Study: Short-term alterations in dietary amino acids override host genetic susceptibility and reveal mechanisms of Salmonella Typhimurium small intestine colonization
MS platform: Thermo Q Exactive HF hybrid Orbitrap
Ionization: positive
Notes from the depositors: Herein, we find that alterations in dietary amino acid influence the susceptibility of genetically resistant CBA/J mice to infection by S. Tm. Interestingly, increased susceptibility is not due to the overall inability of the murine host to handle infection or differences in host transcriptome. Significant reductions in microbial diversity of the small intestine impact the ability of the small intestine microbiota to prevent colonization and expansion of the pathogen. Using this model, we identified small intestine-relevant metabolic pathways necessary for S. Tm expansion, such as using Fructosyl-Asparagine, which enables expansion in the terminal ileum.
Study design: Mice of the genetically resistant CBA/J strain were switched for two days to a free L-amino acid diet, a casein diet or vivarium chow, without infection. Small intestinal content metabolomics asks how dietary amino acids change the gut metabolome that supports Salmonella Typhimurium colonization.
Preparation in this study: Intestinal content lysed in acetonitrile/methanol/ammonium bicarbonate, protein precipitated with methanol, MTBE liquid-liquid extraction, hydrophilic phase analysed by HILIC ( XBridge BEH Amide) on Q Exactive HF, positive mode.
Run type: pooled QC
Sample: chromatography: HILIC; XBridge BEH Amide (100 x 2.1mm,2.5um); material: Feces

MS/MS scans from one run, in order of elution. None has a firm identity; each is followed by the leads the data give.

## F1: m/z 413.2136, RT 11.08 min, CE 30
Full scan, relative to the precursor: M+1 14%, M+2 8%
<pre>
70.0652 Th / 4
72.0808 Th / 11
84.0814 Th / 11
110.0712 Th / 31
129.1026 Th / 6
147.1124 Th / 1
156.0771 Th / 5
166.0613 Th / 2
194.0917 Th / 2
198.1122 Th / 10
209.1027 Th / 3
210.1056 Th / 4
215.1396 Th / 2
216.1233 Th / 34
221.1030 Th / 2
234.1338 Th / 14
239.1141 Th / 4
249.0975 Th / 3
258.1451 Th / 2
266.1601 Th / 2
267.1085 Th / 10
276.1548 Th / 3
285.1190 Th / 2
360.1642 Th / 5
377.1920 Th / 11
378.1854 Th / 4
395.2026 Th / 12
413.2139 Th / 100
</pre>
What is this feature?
Tentative composition C16H33N2O10+.
Peaks: 70.0652 = C4H8N+; 72.0808 = C4H10N+; 84.0814 = C5H10N+; 129.1026 = C6H13N2O+; 147.1124 = C6H15N2O2+; 198.1122 = C10H16NO3+; 209.1027 = C8H17O6+; 215.1396 = C10H19N2O3+ (loss of C6H14O7); 216.1233 = C10H18NO4+ (loss of C6H15NO6); 221.1030 = C9H17O6+ (loss of C7H16N2O4); 234.1338 = C10H20NO5+ (loss of C6H13NO5); 249.0975 = C10H17O7+ (loss of C6H16N2O3); 266.1601 = C11H24NO6+ (loss of C5H9NO4); 267.1085 = C10H19O8+ (loss of C6H14N2O2); 285.1190 = C10H21O9+ (loss of C6H12N2O); 377.1920 = C16H29N2O8+ (loss of 2 H2O); 395.2026 = C16H31N2O9+ (loss of H2O); 413.2139 = precursor

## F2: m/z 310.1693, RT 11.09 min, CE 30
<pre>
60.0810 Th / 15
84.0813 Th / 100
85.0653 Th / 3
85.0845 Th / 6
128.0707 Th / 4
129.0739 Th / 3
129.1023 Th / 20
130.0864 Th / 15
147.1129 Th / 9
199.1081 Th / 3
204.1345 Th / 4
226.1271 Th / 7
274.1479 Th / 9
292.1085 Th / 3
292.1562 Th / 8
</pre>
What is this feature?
Likely fructosyl-lysine, NC(CCCCNCC(=O)C(O)C(O)C(O)CO)C(=O)O (C12H24N2O7, [M+H]+). The selected precursor is its M+1 isotope peak. The spectrum may be mixed.

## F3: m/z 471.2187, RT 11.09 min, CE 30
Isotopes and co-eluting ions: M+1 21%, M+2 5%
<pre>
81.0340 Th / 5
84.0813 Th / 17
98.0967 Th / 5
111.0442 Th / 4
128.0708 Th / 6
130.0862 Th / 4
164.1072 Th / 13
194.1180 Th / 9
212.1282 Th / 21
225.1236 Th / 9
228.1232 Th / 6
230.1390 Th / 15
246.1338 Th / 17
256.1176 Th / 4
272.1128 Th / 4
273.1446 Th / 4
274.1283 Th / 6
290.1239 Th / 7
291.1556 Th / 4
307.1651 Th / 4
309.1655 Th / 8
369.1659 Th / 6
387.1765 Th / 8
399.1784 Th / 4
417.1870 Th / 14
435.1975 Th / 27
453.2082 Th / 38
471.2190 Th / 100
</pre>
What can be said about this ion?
[M+H]+ of C18H34N2O12; a weak lead is O=C(O)C(CCCCNCC(=O)C(O)C(O)C(O)CO)NCC(=O)C(O)C(O)C(O)CO or something close to it.
Ranked candidates for C18H34N2O12 [M+H]+: 19% O=C(O)C(CCCCNCC(=O)C(O)C(O)C(O)CO)NCC(=O)C(O)C(O)C(O)CO; 12% NC(CCCCNCC1(O)OCC(O)C(OC2OC(CO)C(O)C(O)C2O)C1O)C(=O)O; 8% NC(CCCCNCC(=O)C(O)C(OC1OC(CO)C(O)C(O)C1O)C(O)CO)C(=O)O; 61% other
Peaks: 81.0340 = C5H5O+; 84.0813 = C5H10N+; 98.0967 = C6H12N+; 111.0442 = C6H7O2+; 128.0708 = C6H10NO2+; 130.0862 = C6H12NO2+; 164.1072 = C10H14NO+; 194.1180 = C11H16NO2+; 212.1282 = C11H18NO3+; 225.1236 = C11H17N2O3+; 228.1232 = C11H18NO4+; 230.1390 = C11H20NO4+; 246.1338 = C11H20NO5+; 256.1176 = C12H18NO5+; 273.1446 = C12H21N2O5+ (loss of C6H14O7); 274.1283 = C12H20NO6+ (loss of C6H15NO6); 290.1239 = C12H20NO7+ (loss of C6H15NO5); 291.1556 = C12H23N2O6+ (loss of C6H12O6); 307.1651 = C16H23N2O4+ (loss of C2H12O8); 309.1655 = C12H25N2O7+ (loss of C6H10O5); 369.1659 = C17H25N2O7+ (loss of CH10O5); 387.1765 = C17H27N2O8+ (loss of CH8O4); 417.1870 = C18H29N2O9+ (loss of 3 H2O); 435.1975 = C18H31N2O10+ (loss of 2 H2O); 453.2082 = C18H33N2O11+ (loss of H2O); 471.2190 = precursor

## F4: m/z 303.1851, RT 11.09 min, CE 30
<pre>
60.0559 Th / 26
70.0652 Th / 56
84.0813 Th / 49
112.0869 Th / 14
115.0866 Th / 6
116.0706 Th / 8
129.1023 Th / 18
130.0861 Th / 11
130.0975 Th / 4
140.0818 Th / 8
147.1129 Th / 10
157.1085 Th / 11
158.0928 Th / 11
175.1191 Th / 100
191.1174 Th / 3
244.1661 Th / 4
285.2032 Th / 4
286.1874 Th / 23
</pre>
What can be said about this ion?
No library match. Formula: undetermined. Low-mass fragments fit 158.0928 C6H12N3O2+, 157.1085 C6H13N4O+, 147.1129 C6H15N2O2+, 140.0818 C6H10N3O+, 130.0861 C6H12NO2+, 129.1023 C6H13N2O+, 116.0706 C5H10NO2+, 115.0866 C5H11N2O+, 112.0869 C5H10N3+, 84.0813 C5H10N+, 70.0652 C4H8N+. The spectrum may be mixed.

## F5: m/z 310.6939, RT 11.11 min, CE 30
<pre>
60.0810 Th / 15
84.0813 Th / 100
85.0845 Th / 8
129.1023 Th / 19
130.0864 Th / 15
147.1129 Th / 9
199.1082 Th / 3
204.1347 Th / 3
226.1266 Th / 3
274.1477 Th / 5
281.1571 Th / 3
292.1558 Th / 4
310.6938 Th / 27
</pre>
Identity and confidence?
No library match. Formula: undetermined. Low-mass fragments fit 84.0813 C5H10N+, 60.0810 C3H10N+. The spectrum may be mixed.

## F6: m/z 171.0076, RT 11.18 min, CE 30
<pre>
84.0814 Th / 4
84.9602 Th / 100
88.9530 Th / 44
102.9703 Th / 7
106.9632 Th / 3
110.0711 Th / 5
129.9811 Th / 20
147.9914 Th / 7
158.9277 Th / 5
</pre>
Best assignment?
Likely inorganic or metal-containing ion.

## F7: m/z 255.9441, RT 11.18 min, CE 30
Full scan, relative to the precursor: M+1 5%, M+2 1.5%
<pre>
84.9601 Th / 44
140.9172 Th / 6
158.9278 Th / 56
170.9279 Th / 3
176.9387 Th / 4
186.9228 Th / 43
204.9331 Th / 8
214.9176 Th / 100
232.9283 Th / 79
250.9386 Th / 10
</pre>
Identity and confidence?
Likely inorganic or metal-containing ion.

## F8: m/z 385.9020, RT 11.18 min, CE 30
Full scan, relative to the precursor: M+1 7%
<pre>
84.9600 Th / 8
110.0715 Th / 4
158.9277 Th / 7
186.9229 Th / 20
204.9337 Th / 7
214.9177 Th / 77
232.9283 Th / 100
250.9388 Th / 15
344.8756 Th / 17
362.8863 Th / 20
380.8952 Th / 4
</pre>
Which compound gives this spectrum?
Likely inorganic or metal-containing ion.

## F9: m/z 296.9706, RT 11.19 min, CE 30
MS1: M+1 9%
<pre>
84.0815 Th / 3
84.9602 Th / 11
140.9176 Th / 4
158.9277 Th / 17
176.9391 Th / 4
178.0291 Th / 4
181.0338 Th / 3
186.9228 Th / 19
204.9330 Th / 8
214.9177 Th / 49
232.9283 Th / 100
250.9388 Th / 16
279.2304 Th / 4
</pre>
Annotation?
Likely inorganic or metal-containing ion.

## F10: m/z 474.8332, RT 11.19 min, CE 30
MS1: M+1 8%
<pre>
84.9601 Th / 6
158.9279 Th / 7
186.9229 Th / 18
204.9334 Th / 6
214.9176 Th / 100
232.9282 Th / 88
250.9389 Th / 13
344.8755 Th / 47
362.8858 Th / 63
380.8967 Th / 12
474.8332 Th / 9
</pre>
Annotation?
Likely inorganic or metal-containing ion.

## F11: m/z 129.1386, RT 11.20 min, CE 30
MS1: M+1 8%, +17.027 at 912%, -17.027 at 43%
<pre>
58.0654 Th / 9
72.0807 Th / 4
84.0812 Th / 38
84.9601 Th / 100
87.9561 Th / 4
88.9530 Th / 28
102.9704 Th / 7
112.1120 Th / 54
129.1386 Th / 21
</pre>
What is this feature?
Ion formula C7H17N2+; adduct and structure open. May be an in-source fragment. Much of the strong signal is not assigned to this ion.

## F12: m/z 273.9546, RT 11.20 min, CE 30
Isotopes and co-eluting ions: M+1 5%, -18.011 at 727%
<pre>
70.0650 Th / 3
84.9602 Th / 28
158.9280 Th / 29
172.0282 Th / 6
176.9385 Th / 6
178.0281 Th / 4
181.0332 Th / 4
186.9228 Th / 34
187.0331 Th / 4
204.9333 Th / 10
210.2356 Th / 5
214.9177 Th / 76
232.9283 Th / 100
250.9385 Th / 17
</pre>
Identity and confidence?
Likely inorganic or metal-containing ion.

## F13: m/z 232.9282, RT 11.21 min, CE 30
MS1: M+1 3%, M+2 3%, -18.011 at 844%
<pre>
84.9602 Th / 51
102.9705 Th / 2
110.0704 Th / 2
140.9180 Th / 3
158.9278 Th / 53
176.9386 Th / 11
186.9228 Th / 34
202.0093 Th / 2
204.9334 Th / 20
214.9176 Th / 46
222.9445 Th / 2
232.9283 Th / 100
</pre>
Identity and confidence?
Likely inorganic or metal-containing ion.

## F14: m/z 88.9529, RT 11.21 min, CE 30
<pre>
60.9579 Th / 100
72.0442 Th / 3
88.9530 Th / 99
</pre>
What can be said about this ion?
Likely inorganic or metal-containing ion.

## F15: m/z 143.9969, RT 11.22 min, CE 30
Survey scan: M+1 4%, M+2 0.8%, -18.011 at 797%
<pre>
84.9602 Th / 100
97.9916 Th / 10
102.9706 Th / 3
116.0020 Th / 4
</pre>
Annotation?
Likely inorganic or metal-containing ion.

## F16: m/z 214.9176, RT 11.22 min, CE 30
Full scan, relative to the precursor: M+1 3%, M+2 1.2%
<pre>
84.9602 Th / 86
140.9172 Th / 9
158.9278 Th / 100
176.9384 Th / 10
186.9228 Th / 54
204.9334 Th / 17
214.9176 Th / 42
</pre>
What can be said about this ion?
Likely inorganic or metal-containing ion.

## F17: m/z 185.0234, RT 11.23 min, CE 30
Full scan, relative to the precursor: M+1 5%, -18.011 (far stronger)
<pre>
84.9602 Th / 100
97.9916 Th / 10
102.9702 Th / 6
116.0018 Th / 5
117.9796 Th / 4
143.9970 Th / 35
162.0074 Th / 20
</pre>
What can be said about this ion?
Likely calcium adduct ion: CaC5H9N2O3+.

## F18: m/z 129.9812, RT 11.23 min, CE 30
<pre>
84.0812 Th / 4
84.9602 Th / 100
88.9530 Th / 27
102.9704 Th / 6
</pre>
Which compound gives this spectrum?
Likely inorganic or metal-containing ion.

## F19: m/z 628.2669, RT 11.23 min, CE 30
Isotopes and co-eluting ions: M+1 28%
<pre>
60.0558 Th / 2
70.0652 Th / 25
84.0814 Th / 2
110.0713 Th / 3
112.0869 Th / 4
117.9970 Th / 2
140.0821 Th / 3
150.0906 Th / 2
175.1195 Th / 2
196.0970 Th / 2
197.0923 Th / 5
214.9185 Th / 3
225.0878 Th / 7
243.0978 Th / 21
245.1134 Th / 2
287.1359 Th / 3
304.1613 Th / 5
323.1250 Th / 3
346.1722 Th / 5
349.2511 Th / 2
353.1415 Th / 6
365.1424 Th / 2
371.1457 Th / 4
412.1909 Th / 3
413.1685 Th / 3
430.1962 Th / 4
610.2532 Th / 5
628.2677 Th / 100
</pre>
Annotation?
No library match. Formula: undetermined. Neutral losses: C12H20O10 to 304.1613. Low-mass fragments fit 140.0821 C6H10N3O+, 112.0869 C5H10N3+, 110.0713 C5H8N3+, 70.0652 C4H8N+.
